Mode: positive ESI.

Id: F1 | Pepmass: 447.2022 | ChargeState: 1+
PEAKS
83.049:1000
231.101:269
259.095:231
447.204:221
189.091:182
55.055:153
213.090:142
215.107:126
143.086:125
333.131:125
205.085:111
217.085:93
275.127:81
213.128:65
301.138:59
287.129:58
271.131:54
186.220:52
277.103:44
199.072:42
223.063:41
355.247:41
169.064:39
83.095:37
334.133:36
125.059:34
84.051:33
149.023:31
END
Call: Ion C24H31O8+, likely [M+H]+ of C24H30O8; structure open. RT = 3.1 min.
Peak assignments: 447.204: C24H31O8+ (precursor) | 333.131: C18H21O6+ loss of C6H10O2 | 287.129: C17H19O4+ loss of C7H12O4 | 275.127: C16H19O4+ loss of C8H12O4 | 271.131: C17H19O3+ loss of C7H12O5 | 259.095: C15H15O4+ loss of C9H16O4 | 231.101: C14H15O3+ | 217.085: C13H13O3+ | 215.107: C14H15O2+ | 213.128: C15H17O+ | 213.090: C14H13O2+ | 205.085: C12H13O3+ | 189.091: C12H13O2+ | 143.086: C11H11+ | 83.049: C5H7O+ | 55.055: C4H7+

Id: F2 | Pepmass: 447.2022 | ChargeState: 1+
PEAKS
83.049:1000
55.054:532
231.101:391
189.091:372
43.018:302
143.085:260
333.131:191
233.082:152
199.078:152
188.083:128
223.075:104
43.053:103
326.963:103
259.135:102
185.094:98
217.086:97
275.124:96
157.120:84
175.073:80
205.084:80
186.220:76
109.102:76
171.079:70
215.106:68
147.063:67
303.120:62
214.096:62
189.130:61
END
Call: Ion C24H31O8+, likely [M+H]+ of C24H30O8; structure open. RT = 3.1 min.
Peak assignments: 333.131: C18H21O6+ loss of C6H10O2 | 303.120: C17H19O5+ loss of C7H12O3 | 233.082: C13H13O4+ | 231.101: C14H15O3+ | 223.075: C15H11O2+ | 217.086: C13H13O3+ | 215.106: C14H15O2+ | 205.084: C12H13O3+ | 189.091: C12H13O2+ | 188.083: C12H12O2+• | 171.079: C12H11O+ | 143.085: C11H11+ | 109.102: C8H13+ | 83.049: C5H7O+ | 55.054: C4H7+ | 43.053: C3H7+ | 43.018: C2H3O+

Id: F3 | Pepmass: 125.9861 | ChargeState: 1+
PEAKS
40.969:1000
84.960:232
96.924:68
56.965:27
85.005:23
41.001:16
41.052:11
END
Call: Likely inorganic or metal-containing ion. RT = 3.1 min

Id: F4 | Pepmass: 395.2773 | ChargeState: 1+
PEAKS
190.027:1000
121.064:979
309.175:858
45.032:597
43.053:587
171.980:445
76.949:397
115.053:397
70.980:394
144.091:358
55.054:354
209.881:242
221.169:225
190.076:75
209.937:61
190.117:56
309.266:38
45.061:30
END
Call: Low-mass fragments fit 55.054 C4H7+, 45.032 C2H5O+, 43.053 C3H7+. RT = 3.2 min

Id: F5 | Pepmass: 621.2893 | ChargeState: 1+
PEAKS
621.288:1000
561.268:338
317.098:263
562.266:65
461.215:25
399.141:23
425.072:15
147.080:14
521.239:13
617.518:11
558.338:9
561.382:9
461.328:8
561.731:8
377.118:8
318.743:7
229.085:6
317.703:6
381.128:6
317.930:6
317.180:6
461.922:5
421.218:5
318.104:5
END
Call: Best ion formula, uncertain: C30H46NaO12+. This ion alone may not settle the call. RT = 3.2 min.
Peak assignments: 621.288: C30H46NaO12+ (precursor) | 399.141: C20H24NaO7+ | 317.098: C15H18NaO6+ | 147.080: C10H11O+

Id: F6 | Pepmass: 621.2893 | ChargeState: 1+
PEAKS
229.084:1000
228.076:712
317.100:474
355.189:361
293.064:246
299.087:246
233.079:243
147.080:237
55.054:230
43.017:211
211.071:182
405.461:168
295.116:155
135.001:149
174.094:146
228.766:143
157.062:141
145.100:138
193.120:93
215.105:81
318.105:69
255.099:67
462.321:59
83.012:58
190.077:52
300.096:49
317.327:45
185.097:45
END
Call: Low-mass fragments fit 55.054 C4H7+, 43.017 C2H3O+. RT = 3.2 min

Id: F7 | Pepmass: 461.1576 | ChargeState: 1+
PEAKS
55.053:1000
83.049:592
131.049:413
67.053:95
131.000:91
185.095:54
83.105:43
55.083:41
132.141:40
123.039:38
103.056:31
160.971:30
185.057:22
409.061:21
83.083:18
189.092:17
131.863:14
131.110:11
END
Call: Ion C25H26NaO7+, likely [M+Na]+ of C25H26O7; structure open. This scan alone may not settle the call. RT = 3.2 min.
Peak assignments: 185.095: C13H13O+ | 131.049: C9H7O+ | 83.049: C5H7O+ | 67.053: C5H7+ | 55.053: C4H7+

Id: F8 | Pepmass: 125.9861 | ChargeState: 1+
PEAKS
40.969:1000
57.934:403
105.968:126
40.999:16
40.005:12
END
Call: Likely inorganic or metal-containing ion. This scan alone may not settle the call. RT = 3.2 min

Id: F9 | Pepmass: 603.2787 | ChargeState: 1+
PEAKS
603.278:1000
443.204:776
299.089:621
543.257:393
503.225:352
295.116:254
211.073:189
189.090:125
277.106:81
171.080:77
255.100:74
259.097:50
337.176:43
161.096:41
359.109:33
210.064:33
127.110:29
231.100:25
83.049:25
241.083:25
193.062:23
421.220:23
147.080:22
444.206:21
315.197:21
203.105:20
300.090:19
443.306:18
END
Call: Tentatively CC=C(C)C(=O)OC1C(C)=C2C(C1OC(=O)CCCCCCC)C(C)(OC(C)=O)CC(O)C1(O)C2OC(=O)C1(C)O (C30H44O11, [M+Na]+). Class: Carboxylic acids and derivatives. RT = 3.2 min.
Peak assignments: 603.278: C30H44NaO11+ (precursor) | 277.106: C15H17O5+ | 259.097: C15H15O4+ | 211.073: C12H12NaO2+ | 189.090: C12H13O2+ | 171.080: C12H11O+ | 161.096: C11H13O+
Ranked candidates for C30H44O11 [M+Na]+: CC=C(C)C(=O)OC1C(C)=C2C(C1OC(=O)CCCCCCC)C(C)(OC(C)=O)CC(O)C1(O)C2OC(=O)C1(C)O (64%) | CC=C(C)C(=O)OC1C(C)=C2C(C1OC(=O)CCCCCCC)C(C)(OC(C)=O)CC1OC(=O)C(C)(O)C1(O)C2O (7%) | not listed (29%)

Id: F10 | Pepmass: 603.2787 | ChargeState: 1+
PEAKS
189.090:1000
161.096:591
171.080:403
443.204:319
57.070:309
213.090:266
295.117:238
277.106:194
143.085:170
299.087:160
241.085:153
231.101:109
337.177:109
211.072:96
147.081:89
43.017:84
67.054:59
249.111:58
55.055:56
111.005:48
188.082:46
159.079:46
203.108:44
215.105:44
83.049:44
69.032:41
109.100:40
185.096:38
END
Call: Best ion formula, uncertain: C30H44NaO11+. RT = 3.2 min.
Peak assignments: 299.087: C15H16NaO5+ | 295.117: C15H19O6+ | 277.106: C15H17O5+ | 249.111: C14H17O4+ | 241.085: C15H13O3+ | 231.101: C14H15O3+ | 215.105: C14H15O2+ | 213.090: C14H13O2+ | 211.072: C12H12NaO2+ | 189.090: C12H13O2+ | 171.080: C12H11O+ | 161.096: C11H13O+ | 159.079: C11H11O+ | 147.081: C10H11O+ | 143.085: C11H11+ | 111.005: C3H4NaO3+ | 83.049: C5H7O+ | 69.032: C4H5O+ | 67.054: C5H7+ | 57.070: C4H9+ | 55.055: C4H7+ | 43.017: C2H3O+
Ranked candidates for C30H44O11 [M+Na]+: CC=C(C)C(=O)OC1C(C)=C2C(C1OC(=O)CCCCCCC)C(C)(OC(C)=O)CC(O)C1(O)C2OC(=O)C1(C)O (35%) | not listed (65%)

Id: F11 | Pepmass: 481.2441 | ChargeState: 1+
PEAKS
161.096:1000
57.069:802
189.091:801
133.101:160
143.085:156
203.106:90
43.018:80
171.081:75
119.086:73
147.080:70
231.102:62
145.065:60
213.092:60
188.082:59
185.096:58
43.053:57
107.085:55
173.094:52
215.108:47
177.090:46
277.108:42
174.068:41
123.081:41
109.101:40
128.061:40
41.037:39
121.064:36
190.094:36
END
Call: Ion C25H37O9+, likely [M+H]+ of C25H36O9; structure open. This scan alone may not settle the call. RT = 3.2 min.
Peak assignments: 231.102: C14H15O3+ | 215.108: C14H15O2+ | 213.092: C14H13O2+ | 203.106: C13H15O2+ | 189.091: C12H13O2+ | 185.096: C13H13O+ | 177.090: C11H13O2+ | 171.081: C12H11O+ | 161.096: C11H13O+ | 147.080: C10H11O+ | 145.065: C10H9O+ | 143.085: C11H11+ | 133.101: C10H13+ | 119.086: C9H11+ | 109.101: C8H13+ | 107.085: C8H11+ | 57.069: C4H9+ | 43.053: C3H7+ | 43.018: C2H3O+

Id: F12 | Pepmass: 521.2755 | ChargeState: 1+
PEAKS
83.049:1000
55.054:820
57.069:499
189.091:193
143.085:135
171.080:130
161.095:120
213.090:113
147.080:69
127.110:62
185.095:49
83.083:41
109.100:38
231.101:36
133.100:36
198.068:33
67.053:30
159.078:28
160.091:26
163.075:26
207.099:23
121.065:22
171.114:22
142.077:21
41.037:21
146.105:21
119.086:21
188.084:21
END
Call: Best ion formula, uncertain: C28H41O9+. RT = 3.2 min.
Peak assignments: 213.090: C14H13O2+ | 189.091: C12H13O2+ | 185.095: C13H13O+ | 171.080: C12H11O+ | 161.095: C11H13O+ | 147.080: C10H11O+ | 143.085: C11H11+ | 83.049: C5H7O+ | 57.069: C4H9+ | 55.054: C4H7+

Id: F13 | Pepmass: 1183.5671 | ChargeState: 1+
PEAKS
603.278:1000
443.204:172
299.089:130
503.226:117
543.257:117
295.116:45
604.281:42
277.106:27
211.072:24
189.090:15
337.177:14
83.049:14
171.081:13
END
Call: Ion formula C60H88NaO22+; adduct and structure open. Some main peaks are unassigned, so the spectrum may be mixed. RT = 3.2 min

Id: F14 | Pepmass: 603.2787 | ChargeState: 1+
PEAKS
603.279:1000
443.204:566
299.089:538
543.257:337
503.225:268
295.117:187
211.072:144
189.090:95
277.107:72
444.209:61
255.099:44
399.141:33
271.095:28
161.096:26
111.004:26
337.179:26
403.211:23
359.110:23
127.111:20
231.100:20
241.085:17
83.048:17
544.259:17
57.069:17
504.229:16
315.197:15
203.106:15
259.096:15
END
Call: Tentatively CC=C(C)C(=O)OC1C(C)=C2C(C1OC(=O)CCCCCCC)C(C)(OC(C)=O)CC(O)C1(O)C2OC(=O)C1(C)O (C30H44O11, [M+Na]+). Class: Carboxylic acids and derivatives. RT = 3.2 min.
Peak assignments: 603.279: C30H44NaO11+ (precursor) | 399.141: C20H24NaO7+ | 295.117: C15H19O6+ | 277.107: C15H17O5+ | 255.099: C14H16NaO3+ | 211.072: C12H12NaO2+ | 189.090: C12H13O2+ | 161.096: C11H13O+ | 111.004: C3H4NaO3+
Ranked candidates for C30H44O11 [M+Na]+: CC=C(C)C(=O)OC1C(C)=C2C(C1OC(=O)CCCCCCC)C(C)(OC(C)=O)CC(O)C1(O)C2OC(=O)C1(C)O (64%) | CC=C(C)C(=O)OC1C(C)=C2C(C1OC(=O)CCCCCCC)C(C)(OC(C)=O)CC1OC(=O)C(C)(O)C1(O)C2O (7%) | not listed (29%)

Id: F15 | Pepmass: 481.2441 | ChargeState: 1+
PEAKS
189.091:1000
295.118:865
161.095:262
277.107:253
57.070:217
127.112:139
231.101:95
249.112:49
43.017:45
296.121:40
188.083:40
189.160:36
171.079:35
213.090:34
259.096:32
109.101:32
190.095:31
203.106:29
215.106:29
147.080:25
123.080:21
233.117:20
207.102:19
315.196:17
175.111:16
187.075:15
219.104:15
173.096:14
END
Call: Ion C25H37O9+, likely [M+H]+ of C25H36O9; structure open. RT = 3.2 min.
Peak assignments: 295.118: C15H19O6+ loss of C10H18O3 | 277.107: C15H17O5+ | 249.112: C14H17O4+ | 231.101: C14H15O3+ | 189.091: C12H13O2+ | 161.095: C11H13O+ | 127.112: C8H15O+ | 57.070: C4H9+ | 43.017: C2H3O+

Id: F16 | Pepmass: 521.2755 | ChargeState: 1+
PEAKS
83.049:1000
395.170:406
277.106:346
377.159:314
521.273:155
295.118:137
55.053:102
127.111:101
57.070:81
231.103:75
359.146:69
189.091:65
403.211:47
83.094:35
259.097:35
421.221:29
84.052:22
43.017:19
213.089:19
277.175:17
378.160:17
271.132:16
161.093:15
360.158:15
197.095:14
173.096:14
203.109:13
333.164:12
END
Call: Best ion formula, uncertain: C28H41O9+. This scan alone may not settle the call. RT = 3.2 min.
Peak assignments: 521.273: C28H41O9+ (precursor) | 403.211: C23H31O6+ loss of C5H10O3 | 395.170: C20H27O8+ loss of C8H14O | 377.159: C20H25O7+ loss of C8H16O2 | 359.146: C20H23O6+ loss of C8H18O3 | 295.118: C15H19O6+ | 277.106: C15H17O5+ | 189.091: C12H13O2+ | 127.111: C8H15O+ | 83.049: C5H7O+ | 57.070: C4H9+ | 55.053: C4H7+

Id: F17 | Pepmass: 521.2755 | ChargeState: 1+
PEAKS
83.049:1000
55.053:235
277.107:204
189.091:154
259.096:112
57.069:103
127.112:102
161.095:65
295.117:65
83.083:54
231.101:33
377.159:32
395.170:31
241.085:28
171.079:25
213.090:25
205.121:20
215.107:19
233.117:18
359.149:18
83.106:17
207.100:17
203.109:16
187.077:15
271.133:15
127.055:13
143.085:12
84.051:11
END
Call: Best ion formula, uncertain: C28H41O9+. RT = 3.2 min.
Peak assignments: 295.117: C15H19O6+ | 277.107: C15H17O5+ | 259.096: C15H15O4+ | 189.091: C12H13O2+ | 161.095: C11H13O+ | 127.112: C8H15O+ | 83.049: C5H7O+ | 57.069: C4H9+ | 55.053: C4H7+

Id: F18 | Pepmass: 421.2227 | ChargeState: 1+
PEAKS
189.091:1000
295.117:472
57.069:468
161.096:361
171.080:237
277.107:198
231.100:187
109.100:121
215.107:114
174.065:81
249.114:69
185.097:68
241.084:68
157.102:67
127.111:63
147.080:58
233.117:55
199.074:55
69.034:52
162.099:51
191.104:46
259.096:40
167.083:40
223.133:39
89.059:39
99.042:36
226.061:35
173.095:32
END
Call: Ion C23H33O7+, likely [M+H]+ of C23H32O7; structure open. This scan alone may not settle the call. RT = 3.2 min.
Peak assignments: 295.117: C15H19O6+ loss of C8H14O | 277.107: C15H17O5+ loss of C8H16O2 | 259.096: C15H15O4+ loss of C8H18O3 | 233.117: C14H17O3+ loss of C9H16O4 | 231.100: C14H15O3+ loss of C9H18O4 | 215.107: C14H15O2+ | 199.074: C13H11O2+ | 189.091: C12H13O2+ | 185.097: C13H13O+ | 171.080: C12H11O+ | 161.096: C11H13O+ | 157.102: C12H13+ | 147.080: C10H11O+ | 127.111: C8H15O+ | 109.100: C8H13+ | 69.034: C4H5O+ | 57.069: C4H9+

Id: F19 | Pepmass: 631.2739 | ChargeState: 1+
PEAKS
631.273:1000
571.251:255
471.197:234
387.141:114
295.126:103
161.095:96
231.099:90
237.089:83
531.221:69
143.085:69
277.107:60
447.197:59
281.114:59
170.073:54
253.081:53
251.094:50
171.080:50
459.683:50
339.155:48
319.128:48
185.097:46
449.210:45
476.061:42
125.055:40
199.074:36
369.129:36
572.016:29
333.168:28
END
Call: Best ion formula, uncertain: C31H44NaO12+. This scan alone may not settle the call. RT = 3.2 min.
Peak assignments: 631.273: C31H44NaO12+ (precursor) | 571.251: C29H40NaO10+ loss of C2H4O2 | 369.129: C19H22NaO6+ | 339.155: C19H24NaO4+ | 319.128: C19H20NaO3+ | 281.114: C16H18NaO3+ | 277.107: C15H17O5+ | 253.081: C14H14NaO3+ | 199.074: C13H11O2+ | 185.097: C13H13O+ | 171.080: C12H11O+ | 170.073: C12H10O+• | 161.095: C11H13O+ | 143.085: C11H11+

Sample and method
Organism or sample type: Thapsia garganica
Preparation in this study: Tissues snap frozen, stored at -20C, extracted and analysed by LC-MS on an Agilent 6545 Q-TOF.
Project: Thapsia Chemical Defense
Keywords: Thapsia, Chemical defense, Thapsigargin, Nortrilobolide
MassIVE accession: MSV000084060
